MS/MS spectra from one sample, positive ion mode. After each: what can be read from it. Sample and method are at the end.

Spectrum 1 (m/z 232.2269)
{58.0657, 256} "C3H8N+", {84.9601, 181}, {88.0218, 152}, {99.0805, 154} "C6H11O+", {100.1123, 797} "C6H14N+", {105.9633, 393}, {107.9598, 199}, {128.1433, 999} "C8H18N+", {149.9520, 330}, {167.9628, 179}, {172.1695, 460} "C10H22NO+ loss of C3H8O", {174.1273, 355}, {186.1852, 971} "C11H24NO+ loss of C2H6O", {186.9574, 161}, {187.1880, 175}, {208.9544, 548}, {214.2148, 153}, {232.2272, 482} "C13H30NO2+ (precursor)"
Which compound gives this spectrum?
Ion formula probably C13H30NO2+. Estimated probability 0.79. Eluted at 25.1 min.

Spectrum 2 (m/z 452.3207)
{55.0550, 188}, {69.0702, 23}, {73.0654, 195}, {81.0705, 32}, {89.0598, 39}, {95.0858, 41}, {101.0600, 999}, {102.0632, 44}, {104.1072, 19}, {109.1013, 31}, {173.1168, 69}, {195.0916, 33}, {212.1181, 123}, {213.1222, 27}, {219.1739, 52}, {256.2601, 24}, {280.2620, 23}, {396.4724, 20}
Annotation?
Ranked ion formulas (unconfirmed): C22H46NO8+ 0.15. Fragments with one fitting formula: 101.0600 C5H9O2+. Eluted at 25.1 min.

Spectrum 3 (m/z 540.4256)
{62.0608, 41} "C2H8NO+", {67.0548, 16}, {81.0703, 99} "C6H9+", {84.0813, 28}, {95.0858, 20}, {102.0916, 152} "C5H12NO+", {123.1168, 415} "C9H15+", {124.1200, 37}, {219.1741, 32}, {283.2625, 300} "C18H35O2+", {284.2659, 58}, {300.2893, 23}, {340.3204, 999} "C21H42NO2+", {341.3238, 248}, {342.3274, 14}, {366.3360, 44} "C23H44NO2+", {367.3400, 14}, {540.4274, 30} "C31H58NO6+ (precursor)"
What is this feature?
C31H58NO6+; most likely C31H57NO6 as [M+H]+. No structure assigned. Likely class: Fatty Acyls. Estimated probability 0.81. Eluted at 25.1 min.
Ranked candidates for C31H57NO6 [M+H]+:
CCCCCCCCCCCCCCCC(=O)OCCN1C(C)(C)CC(OC(=O)CCC(=O)O)CC1(C)C (in silico), p=0.23
not listed, p=0.77

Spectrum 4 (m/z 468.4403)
{62.0605, 163} "C2H8NO+", {67.0545, 110} "C5H7+", {81.0701, 92} "C6H9+", {89.0600, 224}, {95.0860, 103} "C7H11+", {102.0917, 144} "C5H12NO+", {109.1012, 78} "C8H13+", {123.1166, 72} "C9H15+", {133.0862, 98}, {219.1738, 121} "C15H23O+", {278.9854, 66}, {311.2947, 329} "C20H39O2+", {312.2959, 104}, {328.3197, 140}, {352.1884, 68}, {368.3517, 999} "C23H46NO2+", {369.3545, 251}, {468.4386, 293} "C29H58NO3+ (precursor)"
What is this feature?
[M+H]+ of C29H57NO3; a weak lead is CCCCCCCCCCCCCCCCCC(=O)OCCN1C(C)(C)CC(O)CC1(C)C or something close to it. Estimated probability 0.52. Eluted at 25.1 min.
Ranked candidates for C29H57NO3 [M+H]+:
CCCCCCCCCCCCCCCCCC(=O)OCCN1C(C)(C)CC(O)CC1(C)C, p=0.40
not listed, p=0.60

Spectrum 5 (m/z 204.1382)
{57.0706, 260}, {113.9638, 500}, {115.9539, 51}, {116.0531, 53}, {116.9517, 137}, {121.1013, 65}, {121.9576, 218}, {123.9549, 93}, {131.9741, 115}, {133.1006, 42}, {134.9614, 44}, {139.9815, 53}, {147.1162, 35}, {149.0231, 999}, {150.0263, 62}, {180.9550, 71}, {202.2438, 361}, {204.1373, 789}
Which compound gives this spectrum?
Ion formula probably C13H18NO+. Some main peaks are unassigned, so the spectrum may be mixed. Eluted at 25.2 min.

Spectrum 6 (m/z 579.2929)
{55.0549, 71} "C4H7+", {57.0705, 72} "C4H9+", {67.0549, 177} "C5H7+", {79.0546, 71} "C6H7+", {81.0703, 307} "C6H9+", {83.0858, 105} "C6H11+", {95.0858, 330} "C7H11+", {98.9845, 277} "H4O4P+", {107.0856, 89} "C8H11+", {109.1012, 163} "C8H13+", {121.1012, 87} "C9H13+", {123.1167, 116} "C9H15+", {135.1167, 118} "C10H15+", {155.0101, 999} "C3H8O5P+", {161.1323, 81} "C12H17+", {219.1744, 201} "C15H23O+", {270.3128, 71}, {337.2721, 197}
Identity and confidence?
Ion formula probably C27H48O11P+. Likely class: Glycerophospholipids. Estimated probability 0.81. Eluted at 25.2 min.

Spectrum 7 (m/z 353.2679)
{81.0703, 352} "C6H9+", {93.0704, 226} "C7H9+", {95.0858, 273} "C7H11+", {107.0857, 190} "C8H11+", {109.1015, 215} "C8H13+", {121.1012, 238} "C9H13+", {135.1167, 164} "C10H15+", {149.1321, 180} "C11H17+", {157.0646, 544} "C11H9O+", {159.0803, 147} "C11H11O+", {178.1223, 132}, {219.1737, 251} "C15H23O+", {234.1849, 703}, {249.9174, 184}, {253.1580, 999}, {261.2208, 230} "C18H29O+ loss of C3H8O3", {267.9280, 275}, {312.3262, 242}
What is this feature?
Ion formula C21H37O4+; adduct and structure open. Estimated probability 1.00. Eluted at 25.2 min.

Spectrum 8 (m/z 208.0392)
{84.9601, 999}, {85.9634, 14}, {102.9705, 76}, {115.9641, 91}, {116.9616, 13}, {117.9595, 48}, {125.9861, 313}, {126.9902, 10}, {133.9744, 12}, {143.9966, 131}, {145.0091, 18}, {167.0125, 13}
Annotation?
Reads as calcium adduct ion (CaC7H10N3O2+). Estimated probability 0.80. Eluted at 25.2 min.

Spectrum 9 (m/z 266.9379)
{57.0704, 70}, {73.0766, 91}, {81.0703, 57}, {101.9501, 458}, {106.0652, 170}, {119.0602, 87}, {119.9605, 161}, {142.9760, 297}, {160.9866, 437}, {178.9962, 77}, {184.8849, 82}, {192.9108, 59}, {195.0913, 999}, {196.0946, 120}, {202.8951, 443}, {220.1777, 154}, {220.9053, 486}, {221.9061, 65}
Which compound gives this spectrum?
Unassigned. Eluted at 25.2 min.

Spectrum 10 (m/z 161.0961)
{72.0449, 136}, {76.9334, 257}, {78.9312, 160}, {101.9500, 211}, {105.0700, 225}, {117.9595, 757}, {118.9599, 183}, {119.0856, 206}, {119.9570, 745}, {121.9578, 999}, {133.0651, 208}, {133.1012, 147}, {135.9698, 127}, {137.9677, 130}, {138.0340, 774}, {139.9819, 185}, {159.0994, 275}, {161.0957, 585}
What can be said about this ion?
Ion formula probably C11H13O+. This spectrum alone may not be enough to confirm it. Some main peaks are unassigned, so the spectrum may be mixed. Eluted at 25.2 min.

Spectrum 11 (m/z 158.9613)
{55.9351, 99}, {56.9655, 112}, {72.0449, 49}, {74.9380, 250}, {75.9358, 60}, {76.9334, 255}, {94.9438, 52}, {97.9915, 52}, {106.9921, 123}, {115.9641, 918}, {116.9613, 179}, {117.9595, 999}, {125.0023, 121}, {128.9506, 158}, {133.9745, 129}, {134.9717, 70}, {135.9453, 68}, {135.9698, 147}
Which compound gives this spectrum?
Reads as inorganic or metal-containing ion. Estimated probability 0.80. Eluted at 25.2 min.

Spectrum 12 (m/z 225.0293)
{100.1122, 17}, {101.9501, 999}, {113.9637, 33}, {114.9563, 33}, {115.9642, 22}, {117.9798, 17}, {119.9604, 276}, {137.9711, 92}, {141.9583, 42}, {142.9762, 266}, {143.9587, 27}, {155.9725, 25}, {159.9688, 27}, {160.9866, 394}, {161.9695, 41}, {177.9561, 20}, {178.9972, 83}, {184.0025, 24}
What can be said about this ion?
Reads as inorganic or metal-containing ion. Estimated probability 0.80. Eluted at 25.3 min.

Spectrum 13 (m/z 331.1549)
{57.0706, 132} "C4H9+", {71.0860, 92} "C5H11+", {74.0605, 151} "C3H8NO+", {81.0701, 90} "C6H9+", {84.9602, 182}, {88.0218, 84}, {94.0654, 253} "C6H8N+", {95.0856, 91} "C7H11+", {98.9844, 999}, {109.1012, 59} "C8H13+", {119.0604, 310} "C7H7N2+", {137.0704, 101} "C7H9N2O+", {195.0912, 215} "C13H11N2+", {212.1177, 903} "C13H14N3+", {213.1211, 166}, {237.9081, 98}, {238.0965, 169}, {331.1524, 72} "C20H19N4O+ (precursor)"
Best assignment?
Ion formula probably C20H19N4O+. Likely class: Benzene and substituted derivatives. Estimated probability 0.69. Eluted at 25.3 min.
Ranked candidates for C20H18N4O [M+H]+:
1-(N,N'-diphenylcarbamimidoyl)-3-phenylurea, O=C(NC(=Nc1ccccc1)Nc1ccccc1)Nc1ccccc1, p=0.33
not listed, p=0.67

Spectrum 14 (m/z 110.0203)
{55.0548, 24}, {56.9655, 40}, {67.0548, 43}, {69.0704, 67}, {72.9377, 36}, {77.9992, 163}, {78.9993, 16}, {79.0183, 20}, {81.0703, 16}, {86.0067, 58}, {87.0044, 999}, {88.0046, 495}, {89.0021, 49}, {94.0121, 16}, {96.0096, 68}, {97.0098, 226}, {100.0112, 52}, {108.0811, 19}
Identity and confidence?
Reads as magnesium adduct ion (MgC2H4N3O+). Estimated probability 0.91. Eluted at 25.3 min.

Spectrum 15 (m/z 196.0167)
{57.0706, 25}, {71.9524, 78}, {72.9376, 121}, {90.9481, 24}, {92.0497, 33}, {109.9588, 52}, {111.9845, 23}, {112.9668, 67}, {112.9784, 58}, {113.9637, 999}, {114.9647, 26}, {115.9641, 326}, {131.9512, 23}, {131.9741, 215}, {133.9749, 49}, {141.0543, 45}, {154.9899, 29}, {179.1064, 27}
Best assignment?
Reads as inorganic or metal-containing ion. Estimated probability 0.80. Eluted at 25.3 min.

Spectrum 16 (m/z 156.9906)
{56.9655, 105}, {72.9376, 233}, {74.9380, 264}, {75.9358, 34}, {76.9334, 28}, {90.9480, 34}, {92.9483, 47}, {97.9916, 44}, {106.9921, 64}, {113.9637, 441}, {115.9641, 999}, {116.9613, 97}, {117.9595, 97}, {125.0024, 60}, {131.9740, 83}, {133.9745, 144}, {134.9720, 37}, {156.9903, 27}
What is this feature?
Reads as inorganic or metal-containing ion. Estimated probability 0.80. Eluted at 25.3 min.

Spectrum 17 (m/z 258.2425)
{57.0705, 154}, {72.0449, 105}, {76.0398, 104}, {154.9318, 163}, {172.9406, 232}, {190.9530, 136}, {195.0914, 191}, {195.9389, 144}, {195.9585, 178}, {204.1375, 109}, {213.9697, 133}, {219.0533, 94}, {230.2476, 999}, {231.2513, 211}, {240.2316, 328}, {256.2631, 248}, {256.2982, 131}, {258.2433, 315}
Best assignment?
C15H32NO2+; most likely C15H31NO2 as [M+H]+. No structure assigned. Eluted at 25.3 min.

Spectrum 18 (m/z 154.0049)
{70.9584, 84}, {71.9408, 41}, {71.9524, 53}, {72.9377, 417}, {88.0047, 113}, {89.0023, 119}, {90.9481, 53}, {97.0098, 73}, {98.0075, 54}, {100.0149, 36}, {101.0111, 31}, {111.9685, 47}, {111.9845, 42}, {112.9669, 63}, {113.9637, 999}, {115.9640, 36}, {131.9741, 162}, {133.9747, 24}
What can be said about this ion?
Reads as inorganic or metal-containing ion. Estimated probability 0.80. Eluted at 25.3 min.

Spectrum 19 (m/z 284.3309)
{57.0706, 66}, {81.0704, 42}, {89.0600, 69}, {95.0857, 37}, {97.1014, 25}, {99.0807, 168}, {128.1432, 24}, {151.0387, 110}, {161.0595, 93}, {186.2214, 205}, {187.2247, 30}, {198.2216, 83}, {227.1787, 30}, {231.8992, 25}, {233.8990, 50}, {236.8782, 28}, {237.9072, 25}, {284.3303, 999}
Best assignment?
Ion formula probably C19H42N+. Eluted at 25.5 min.

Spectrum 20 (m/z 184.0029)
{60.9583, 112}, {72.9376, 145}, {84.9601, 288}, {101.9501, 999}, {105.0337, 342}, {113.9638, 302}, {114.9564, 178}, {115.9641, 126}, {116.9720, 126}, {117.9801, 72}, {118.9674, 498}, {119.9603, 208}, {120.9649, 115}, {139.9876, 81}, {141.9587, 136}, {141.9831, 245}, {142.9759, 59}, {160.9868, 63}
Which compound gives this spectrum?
Reads as inorganic or metal-containing ion. Estimated probability 0.80. Eluted at 25.5 min.

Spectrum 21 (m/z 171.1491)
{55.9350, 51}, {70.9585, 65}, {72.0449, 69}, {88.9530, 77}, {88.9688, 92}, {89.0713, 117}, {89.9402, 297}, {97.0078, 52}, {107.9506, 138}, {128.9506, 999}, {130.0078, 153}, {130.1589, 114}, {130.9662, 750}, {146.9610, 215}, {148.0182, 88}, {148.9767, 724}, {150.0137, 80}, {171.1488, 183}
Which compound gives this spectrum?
Ion formula probably C9H19N2O+. This spectrum alone may not be enough to confirm it. Some main peaks are unassigned, so the spectrum may be mixed. Eluted at 25.5 min.

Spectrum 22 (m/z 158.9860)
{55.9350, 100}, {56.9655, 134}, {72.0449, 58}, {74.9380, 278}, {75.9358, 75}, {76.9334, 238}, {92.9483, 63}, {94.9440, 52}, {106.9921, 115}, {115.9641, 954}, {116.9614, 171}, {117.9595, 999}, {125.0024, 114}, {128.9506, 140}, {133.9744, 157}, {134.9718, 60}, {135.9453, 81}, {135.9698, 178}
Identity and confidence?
Reads as inorganic or metal-containing ion. Estimated probability 0.80. Eluted at 25.5 min.

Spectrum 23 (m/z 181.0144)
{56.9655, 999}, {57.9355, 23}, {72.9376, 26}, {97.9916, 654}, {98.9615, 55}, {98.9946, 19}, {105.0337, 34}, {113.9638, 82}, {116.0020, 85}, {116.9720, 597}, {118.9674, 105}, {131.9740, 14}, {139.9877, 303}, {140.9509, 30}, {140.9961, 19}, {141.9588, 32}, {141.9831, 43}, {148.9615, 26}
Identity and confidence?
Reads as inorganic or metal-containing ion. Estimated probability 0.80. Eluted at 25.6 min.

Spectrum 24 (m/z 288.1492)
{57.0705, 31} "C4H9+", {84.9599, 41}, {88.0217, 51}, {93.0703, 25}, {94.0652, 55} "C6H8N+", {95.0857, 26}, {109.1016, 25}, {119.9937, 401}, {121.9893, 53}, {135.0437, 30}, {151.0387, 27}, {195.0914, 670} "C13H11N2+ loss of C6H7N", {196.0951, 108}, {219.8981, 35}, {222.8992, 26}, {237.9079, 75}, {286.3086, 54}, {288.1489, 999} "C19H18N3+ (precursor)"
Best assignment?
C19H18N3+; most likely C19H17N3 as [M+H]+. No structure assigned. Estimated probability 0.74. Eluted at 25.6 min.
Ranked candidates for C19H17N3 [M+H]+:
C.I. Basic Red 9, N=C1C=CC(=C(c2ccc(N)cc2)c2ccc(N)cc2)C=C1, p=0.22
N=C1C=CC(=C(c2cccc(N)c2)c2cccc(N)c2)C=C1, p=0.10
Triphenylguanidine, c1ccc(N=C(Nc2ccccc2)Nc2ccccc2)cc1, p=0.04
not listed, p=0.64

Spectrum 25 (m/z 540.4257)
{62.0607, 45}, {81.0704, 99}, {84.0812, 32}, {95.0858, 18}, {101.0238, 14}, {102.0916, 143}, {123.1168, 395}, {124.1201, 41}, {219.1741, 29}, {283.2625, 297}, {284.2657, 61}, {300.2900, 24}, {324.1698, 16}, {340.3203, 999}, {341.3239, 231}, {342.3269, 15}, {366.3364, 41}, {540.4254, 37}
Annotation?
C31H58NO6+; most likely C31H57NO6 as [M+H]+. No structure assigned. Eluted at 25.6 min.

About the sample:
Organism or sample type: Nelumbo nucifera
MS platform: Q Exactive
Study design: Lotus leaf (Nelumbinis Folium) was analysed by LC-MS/MS for a GNPS molecular networking workshop.
Method: Q Exactive
Material: leaf
Study: Workshop molecular network
Tags: Lotus leaf (Nelumbinis Folium), GNPS
